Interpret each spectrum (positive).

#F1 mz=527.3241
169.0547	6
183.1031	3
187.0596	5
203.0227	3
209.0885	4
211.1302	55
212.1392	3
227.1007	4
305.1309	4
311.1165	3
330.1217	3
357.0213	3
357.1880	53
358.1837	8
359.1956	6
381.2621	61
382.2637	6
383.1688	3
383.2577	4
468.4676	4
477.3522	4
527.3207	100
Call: Likely Rha-C10-C10, CCCCCCCC(CC(=O)O)OC(=O)CC(CCCCCCC)OC1OC(C)C(O)C(O)C1O or a close isomer (C26H48O9, [M+Na]+). Likely class: Fatty Acyls. RT 5.3 min.
Assigned peaks: m/z 527.3207 precursor; m/z 383.1688 C17H28NaO8+ (loss of C9H20O); m/z 381.2621 C20H38NaO5+ (loss of C6H10O4); m/z 211.1302 C10H20NaO3+; m/z 183.1031 C10H15O3+
Possible structures for C26H48O9 [M+Na]+ (probability): Rha-C10-C10, CCCCCCCC(CC(=O)O)OC(=O)CC(CCCCCCC)OC1OC(C)C(O)C(O)C1O 0.76; not listed 0.24

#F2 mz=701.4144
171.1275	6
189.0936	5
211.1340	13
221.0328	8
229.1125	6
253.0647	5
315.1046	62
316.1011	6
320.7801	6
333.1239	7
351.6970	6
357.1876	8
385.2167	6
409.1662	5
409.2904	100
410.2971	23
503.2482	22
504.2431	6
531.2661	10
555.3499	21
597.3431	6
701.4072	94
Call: Ion C34H62NaO13+, likely [M+Na]+ of C34H62O13; structure open. Likely class: Fatty Acyls. RT 5.4 min.
Assigned peaks: m/z 701.4072 precursor; m/z 555.3499 C28H52NaO9+ (loss of C6H10O4); m/z 211.1340 C12H19O3+
Possible structures for C34H62O13 [M+Na]+ (probability): CCCCCCCCCC(CC(=O)O)OC(=O)CC(CCCCCCC)OC1OC(C)C(O)C(O)C1OC1OC(C)C(O)C(O)C1O 0.30; not listed 0.70

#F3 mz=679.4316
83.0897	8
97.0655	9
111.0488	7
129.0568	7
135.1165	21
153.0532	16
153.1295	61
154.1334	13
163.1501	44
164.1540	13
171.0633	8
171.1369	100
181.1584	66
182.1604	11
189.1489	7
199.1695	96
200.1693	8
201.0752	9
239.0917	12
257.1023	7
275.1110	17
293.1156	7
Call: [M+H]+ of C34H62O13; a weak lead is CCCCCCCCCC(CC(=O)OC(CCCCCCC)CC(=O)O)OC1OC(C)C(O)C(O)C1OC1OC(C)C(O)C(O)C1O or something close to it. Likely class: Fatty Acyls. RT 5.4 min.
Assigned peaks: m/z 293.1156 C19H17O3+; m/z 275.1110 C12H19O7+; m/z 257.1023 C12H17O6+; m/z 239.0917 C12H15O5+; m/z 201.0752 C9H13O5+; m/z 199.1695 C12H23O2+; m/z 189.1489 C10H21O3+; m/z 181.1584 C12H21O+; m/z 171.1369 C10H19O2+; m/z 171.0633 C8H11O4+; m/z 153.0532 C8H9O3+; m/z 135.1165 C10H15+; m/z 97.0655 C6H9O+
Possible structures for C34H62O13 [M+H]+ (probability): CCCCCCCCCC(CC(=O)OC(CCCCCCC)CC(=O)O)OC1OC(C)C(O)C(O)C1OC1OC(C)C(O)C(O)C1O 0.17; CCCCCCCCCC(CC(=O)O)OC(=O)CC(CCCCCCC)OC1OC(C)C(O)C(O)C1OC1OC(C)C(O)C(O)C1O 0.14; not listed 0.69

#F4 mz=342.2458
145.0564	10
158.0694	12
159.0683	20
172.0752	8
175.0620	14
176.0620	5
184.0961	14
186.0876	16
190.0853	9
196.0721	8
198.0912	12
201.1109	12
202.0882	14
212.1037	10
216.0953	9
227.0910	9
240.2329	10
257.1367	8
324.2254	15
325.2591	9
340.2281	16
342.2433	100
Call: Ion formula probably C22H32NO2+. This scan alone may not settle the call. RT 5.4 min.

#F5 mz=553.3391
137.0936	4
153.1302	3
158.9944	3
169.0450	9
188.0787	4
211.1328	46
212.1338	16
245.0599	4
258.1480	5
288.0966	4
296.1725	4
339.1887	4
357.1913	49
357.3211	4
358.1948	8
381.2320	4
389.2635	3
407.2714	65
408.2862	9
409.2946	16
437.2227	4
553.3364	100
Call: Ion C28H50NaO9+, likely [M+Na]+ of C28H50O9; structure open. Likely class: Fatty Acyls. RT 5.6 min.
Assigned peaks: m/z 553.3364 precursor; m/z 389.2635 C22H38NaO4+ (loss of C6H12O5); m/z 137.0936 C7H14NaO+
Possible structures for C28H50O9 [M+Na]+ (probability): CCCCCCC=CCC(CC(=O)OC(CCCCCCC)CC(=O)O)OC1OC(C)C(O)C(O)C1O 0.12; CCCCCCCC=CC(CC(=O)O)OC(=O)CC(CCCCCCC)OC1OC(C)C(O)C(O)C1O (in silico) 0.11; not listed 0.77

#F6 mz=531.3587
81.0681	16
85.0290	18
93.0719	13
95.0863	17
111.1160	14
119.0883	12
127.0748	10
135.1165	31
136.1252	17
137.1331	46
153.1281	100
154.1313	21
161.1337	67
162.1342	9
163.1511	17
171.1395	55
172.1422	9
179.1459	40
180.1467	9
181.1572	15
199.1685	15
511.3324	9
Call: Ion C28H51O9+, likely [M+H]+ of C28H50O9; structure open. Likely class: Fatty Acyls. RT 5.6 min.
Assigned peaks: m/z 199.1685 C12H23O2+; m/z 181.1572 C12H21O+; m/z 171.1395 C10H19O2+; m/z 161.1337 C12H17+; m/z 153.1281 C10H17O+; m/z 137.1331 C10H17+; m/z 135.1165 C10H15+; m/z 127.0748 C7H11O2+; m/z 111.1160 C8H15+; m/z 95.0863 C7H11+; m/z 85.0290 C4H5O2+; m/z 81.0681 C6H9+
Possible structures for C28H50O9 [M+H]+ (probability): CCCCCCC=CCC(CC(=O)OC(CCCCCCC)CC(=O)O)OC1OC(C)C(O)C(O)C1O 0.30; CCCCCCC=CCC(CC(=O)O)OC(=O)CC(CCCCCCC)OC1OC(C)C(O)C(O)C1O (in silico) 0.05; not listed 0.65

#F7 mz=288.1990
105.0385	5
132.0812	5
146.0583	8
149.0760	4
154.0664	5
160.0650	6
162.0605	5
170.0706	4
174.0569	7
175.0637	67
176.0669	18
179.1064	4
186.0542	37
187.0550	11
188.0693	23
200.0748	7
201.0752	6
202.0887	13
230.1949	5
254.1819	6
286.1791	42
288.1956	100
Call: Likely calcium adduct ion: CaC17H30N+. RT 5.6 min.

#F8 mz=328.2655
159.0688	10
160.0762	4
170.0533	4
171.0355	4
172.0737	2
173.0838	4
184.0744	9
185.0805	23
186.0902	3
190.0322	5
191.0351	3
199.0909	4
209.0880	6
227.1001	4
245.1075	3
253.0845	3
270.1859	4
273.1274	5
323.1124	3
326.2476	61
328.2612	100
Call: Ion formula C22H34NO+; adduct and structure open. RT 5.7 min.

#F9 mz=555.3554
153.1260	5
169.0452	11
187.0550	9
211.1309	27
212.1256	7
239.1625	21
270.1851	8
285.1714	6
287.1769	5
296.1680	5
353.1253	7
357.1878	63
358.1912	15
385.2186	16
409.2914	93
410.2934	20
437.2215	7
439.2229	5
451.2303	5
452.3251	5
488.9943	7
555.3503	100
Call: [M+Na]+ of C28H52O9; a weak lead is CCCCCCCCCC(CC(=O)O)OC(=O)CC(CCCCCCC)OC1OC(C)C(O)C(O)C1O or something close to it. Likely class: Fatty Acyls. RT 5.7 min.
Assigned peaks: m/z 555.3503 precursor; m/z 409.2914 C22H42NaO5+ (loss of C6H10O4); m/z 285.1714 C15H25O5+; m/z 169.0452 C6H10NaO4+
Possible structures for C28H52O9 [M+Na]+ (probability): CCCCCCCCCC(CC(=O)O)OC(=O)CC(CCCCCCC)OC1OC(C)C(O)C(O)C1O 0.40; CCCCCCCCCC(CC(=O)OC(CCCCCCC)CC(=O)O)OC1OC(C)C(O)C(O)C1O 0.15; not listed 0.45

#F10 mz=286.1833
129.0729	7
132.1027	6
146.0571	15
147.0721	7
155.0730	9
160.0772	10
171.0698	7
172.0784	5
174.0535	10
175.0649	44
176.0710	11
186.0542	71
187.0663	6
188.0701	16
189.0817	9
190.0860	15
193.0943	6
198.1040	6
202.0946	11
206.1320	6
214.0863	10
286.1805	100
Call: Ion formula probably C18H24NO2+. This scan alone may not settle the call. RT 5.8 min.
Assigned peaks: m/z 286.1805 precursor; m/z 214.0863 C13H12NO2+ (loss of C5H12); m/z 190.0860 C11H12NO2+ (loss of C7H12); m/z 188.0701 C11H10NO2+ (loss of C7H14); m/z 186.0542 C11H8NO2+ (loss of C7H16); m/z 174.0535 C10H8NO2+ (loss of C8H16); m/z 160.0772 C10H10NO+ (loss of C8H14O); m/z 132.1027 C6H14NO2+ (loss of C12H10)

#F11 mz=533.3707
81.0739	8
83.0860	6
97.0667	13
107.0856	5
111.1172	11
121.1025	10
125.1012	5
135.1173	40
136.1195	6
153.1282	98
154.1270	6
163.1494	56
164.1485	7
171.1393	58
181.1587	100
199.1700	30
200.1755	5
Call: [M+H]+ of C28H52O9; a weak lead is CCCCCCCCCC(CC(=O)OC(CCCCCCC)CC(=O)O)OC1OC(C)C(O)C(O)C1O or something close to it. Likely class: Fatty Acyls. RT 5.8 min.
Assigned peaks: m/z 199.1700 C12H23O2+; m/z 181.1587 C12H21O+; m/z 171.1393 C10H19O2+; m/z 163.1494 C12H19+; m/z 153.1282 C10H17O+; m/z 135.1173 C10H15+; m/z 121.1025 C9H13+; m/z 111.1172 C8H15+; m/z 107.0856 C8H11+; m/z 97.0667 C6H9O+; m/z 83.0860 C6H11+
Possible structures for C28H52O9 [M+H]+ (probability): CCCCCCCCCC(CC(=O)OC(CCCCCCC)CC(=O)O)OC1OC(C)C(O)C(O)C1O 0.26; CCCCCCCCCC(CC(=O)O)OC(=O)CC(CCCCCCC)OC1OC(C)C(O)C(O)C1O 0.18; not listed 0.56

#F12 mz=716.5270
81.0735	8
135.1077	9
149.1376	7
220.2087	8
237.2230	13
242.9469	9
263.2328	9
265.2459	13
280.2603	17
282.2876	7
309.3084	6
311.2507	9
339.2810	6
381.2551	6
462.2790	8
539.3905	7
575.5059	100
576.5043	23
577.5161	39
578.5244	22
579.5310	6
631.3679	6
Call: Ion C39H75NO8P+, likely [M+H]+ of C39H74NO8P; structure open. Likely class: Glycerophospholipids. RT 5.9 min.
Assigned peaks: m/z 575.5059 C37H67O4+ (loss of C2H8NO4P); m/z 280.2603 C18H34NO+; m/z 237.2230 C16H29O+

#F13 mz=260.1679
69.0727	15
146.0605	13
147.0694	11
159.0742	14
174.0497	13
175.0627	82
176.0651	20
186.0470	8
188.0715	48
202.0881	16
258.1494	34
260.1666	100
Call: Tentatively 2-heptyl-3-hydroxy-4(1H)-Quinolone, CCCCCCCc1nc2ccccc2c(O)c1O (C16H21NO2, [M+H]+). RT 5.9 min.
Assigned peaks: m/z 260.1666 precursor; m/z 202.0881 C12H12NO2+ (loss of C4H10); m/z 188.0715 C11H10NO2+ (loss of C5H12); m/z 146.0605 C9H8NO+ (loss of C7H14O)
Possible structures for C16H21NO2 [M+H]+ (probability): 2-heptyl-3-hydroxy-4(1H)-Quinolone, CCCCCCCc1nc2ccccc2c(O)c1O 0.52; not listed 0.48

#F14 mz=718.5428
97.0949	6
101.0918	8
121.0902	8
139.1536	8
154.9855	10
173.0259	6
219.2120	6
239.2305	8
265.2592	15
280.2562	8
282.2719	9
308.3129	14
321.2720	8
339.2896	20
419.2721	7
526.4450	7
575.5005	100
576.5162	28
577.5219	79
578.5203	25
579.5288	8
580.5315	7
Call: Ion C39H77NO8P+, likely [M+H]+ of C39H76NO8P; structure open. Likely class: Glycerophospholipids. RT 6.0 min.
Assigned peaks: m/z 580.5315 C36H70NO4+ (loss of C3H7O4P); m/z 577.5219 C37H69O4+ (loss of C2H8NO4P); m/z 526.4450 C31H60NO5+ (loss of C8H17O3P); m/z 339.2896 C21H39O3+; m/z 219.2120 C16H27+

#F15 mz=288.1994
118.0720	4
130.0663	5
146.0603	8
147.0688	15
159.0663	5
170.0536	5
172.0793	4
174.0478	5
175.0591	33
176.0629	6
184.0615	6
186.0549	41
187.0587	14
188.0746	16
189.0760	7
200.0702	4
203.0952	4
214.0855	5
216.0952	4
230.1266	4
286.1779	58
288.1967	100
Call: Likely calcium adduct ion: CaC17H30N+. RT 6.1 min.

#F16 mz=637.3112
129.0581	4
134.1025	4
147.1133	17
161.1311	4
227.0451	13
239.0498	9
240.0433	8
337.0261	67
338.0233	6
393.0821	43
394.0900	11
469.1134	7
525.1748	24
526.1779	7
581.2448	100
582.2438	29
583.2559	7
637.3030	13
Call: Ion formula probably C33H51O8P2+. RT 6.2 min.
Assigned peaks: m/z 637.3030 precursor; m/z 583.2559 C29H45O8P2+ (loss of C4H6); m/z 581.2448 C29H43O8P2+ (loss of C4H8); m/z 525.1748 C25H35O8P2+ (loss of C8H16); m/z 469.1134 C21H27O8P2+ (loss of C12H24); m/z 393.0821 C15H23O8P2+; m/z 227.0451 C10H12O4P+; m/z 161.1311 C12H17+
Possible structures for C33H50O8P2 [M+H]+ (probability): CC(C)(C)c1ccc(OP2(=O)OCC3(CO2)COP(=O)(Oc2ccc(C(C)(C)C)cc2C(C)(C)C)OC3)c(C(C)(C)C)c1 0.47; not listed 0.53

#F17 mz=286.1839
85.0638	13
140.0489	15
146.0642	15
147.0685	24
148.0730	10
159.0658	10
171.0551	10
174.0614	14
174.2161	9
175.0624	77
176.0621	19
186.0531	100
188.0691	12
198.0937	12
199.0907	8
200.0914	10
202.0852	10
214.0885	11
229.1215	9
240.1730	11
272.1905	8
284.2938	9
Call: Ion formula probably C18H24NO2+. This scan alone may not settle the call. RT 6.3 min.
Assigned peaks: m/z 240.1730 C17H22N+ (loss of CH2O2); m/z 229.1215 C15H17O2+ (loss of C3H7N); m/z 214.0885 C13H12NO2+ (loss of C5H12); m/z 202.0852 C12H12NO2+ (loss of C6H12); m/z 188.0691 C11H10NO2+ (loss of C7H14); m/z 186.0531 C11H8NO2+ (loss of C7H16); m/z 140.0489 C10H6N+ (loss of C8H18O2); m/z 85.0638 C5H9O+

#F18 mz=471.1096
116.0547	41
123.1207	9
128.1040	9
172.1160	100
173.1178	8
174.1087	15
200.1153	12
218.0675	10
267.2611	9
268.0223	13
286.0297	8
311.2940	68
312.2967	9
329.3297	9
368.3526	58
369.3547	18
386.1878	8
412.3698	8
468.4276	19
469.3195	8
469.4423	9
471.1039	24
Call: Ion formula probably C26H16N4NaO4+. This ion alone may not settle the call. RT 6.7 min.

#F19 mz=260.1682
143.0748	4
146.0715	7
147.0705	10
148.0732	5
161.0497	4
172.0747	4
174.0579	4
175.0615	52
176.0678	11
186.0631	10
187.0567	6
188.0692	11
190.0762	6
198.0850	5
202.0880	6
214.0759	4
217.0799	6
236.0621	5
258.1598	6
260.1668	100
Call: Tentatively 2-heptyl-3-hydroxy-4(1H)-Quinolone, CCCCCCCc1nc2ccccc2c(O)c1O (C16H21NO2, [M+H]+). RT 6.9 min.
Assigned peaks: m/z 202.0880 C12H12NO2+ (loss of C4H10); m/z 188.0692 C11H10NO2+ (loss of C5H12); m/z 172.0747 C11H10NO+ (loss of C5H12O)
Possible structures for C16H21NO2 [M+H]+ (probability): 2-heptyl-3-hydroxy-4(1H)-Quinolone, CCCCCCCc1nc2ccccc2c(O)c1O 0.65; not listed 0.35

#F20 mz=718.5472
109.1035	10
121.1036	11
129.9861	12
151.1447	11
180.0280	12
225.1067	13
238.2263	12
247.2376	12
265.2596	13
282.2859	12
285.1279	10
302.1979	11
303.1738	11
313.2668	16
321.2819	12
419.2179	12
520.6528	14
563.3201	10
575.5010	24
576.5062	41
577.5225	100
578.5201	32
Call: Ion C39H77NO8P+, likely [M+H]+ of C39H76NO8P; structure open. Likely class: Glycerophospholipids. This scan alone may not settle the call. RT 7.0 min.
Assigned peaks: m/z 577.5225 C37H69O4+ (loss of C2H8NO4P); m/z 576.5062 C33H71NO4P+ (loss of C6H6O4); m/z 419.2179 C20H36O7P+; m/z 321.2819 C21H37O2+; m/z 302.1979 C15H28NO5+; m/z 180.0280 C8H6NO4+

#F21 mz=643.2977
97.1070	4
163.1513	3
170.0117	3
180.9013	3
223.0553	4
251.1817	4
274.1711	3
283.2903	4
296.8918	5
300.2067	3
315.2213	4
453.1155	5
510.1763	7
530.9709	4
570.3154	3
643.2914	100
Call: Ion formula probably C33H50NaO7P2+. This ion alone may not settle the call. RT 7.0 min.

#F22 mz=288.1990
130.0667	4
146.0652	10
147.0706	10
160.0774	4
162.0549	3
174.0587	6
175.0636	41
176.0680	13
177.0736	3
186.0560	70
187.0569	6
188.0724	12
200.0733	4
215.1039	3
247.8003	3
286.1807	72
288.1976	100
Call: Likely calcium adduct ion: CaC17H30N+. RT 7.1 min.

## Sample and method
Organism: Pseudomonas aeruginosa
Mass spectrometer: microTOF LC
This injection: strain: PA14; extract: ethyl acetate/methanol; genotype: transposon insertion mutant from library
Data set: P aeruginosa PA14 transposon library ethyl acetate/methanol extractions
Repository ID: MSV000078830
